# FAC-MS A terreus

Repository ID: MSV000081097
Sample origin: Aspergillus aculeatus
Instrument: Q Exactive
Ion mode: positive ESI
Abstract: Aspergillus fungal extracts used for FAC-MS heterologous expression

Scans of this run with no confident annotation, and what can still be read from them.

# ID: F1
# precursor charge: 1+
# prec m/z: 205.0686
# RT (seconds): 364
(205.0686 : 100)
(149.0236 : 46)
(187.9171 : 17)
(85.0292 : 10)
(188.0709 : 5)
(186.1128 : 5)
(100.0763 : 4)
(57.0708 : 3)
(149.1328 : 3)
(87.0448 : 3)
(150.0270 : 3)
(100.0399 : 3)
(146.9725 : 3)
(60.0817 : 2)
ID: Low-mass fragments fit 100.0763 C5H10NO+, 100.0399 C4H6NO2+.

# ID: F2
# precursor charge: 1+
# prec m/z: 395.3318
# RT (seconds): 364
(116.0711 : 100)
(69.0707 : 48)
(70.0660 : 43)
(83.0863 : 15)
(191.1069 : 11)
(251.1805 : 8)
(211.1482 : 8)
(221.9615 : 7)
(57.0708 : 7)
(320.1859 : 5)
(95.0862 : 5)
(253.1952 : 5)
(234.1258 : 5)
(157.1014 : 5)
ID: Low-mass fragments fit 116.0711 C5H10NO2+, 95.0862 C7H11+, 83.0863 C6H11+, 70.0660 C4H8N+, 69.0707 C5H9+, 57.0708 C4H9+.

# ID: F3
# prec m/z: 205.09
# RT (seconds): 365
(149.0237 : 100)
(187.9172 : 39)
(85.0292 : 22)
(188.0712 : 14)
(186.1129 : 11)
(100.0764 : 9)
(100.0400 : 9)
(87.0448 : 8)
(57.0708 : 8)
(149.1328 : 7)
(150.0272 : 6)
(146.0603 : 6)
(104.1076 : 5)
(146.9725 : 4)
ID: Ion formula probably C8H14NO5+. The selected precursor is its M+1 isotope peak.
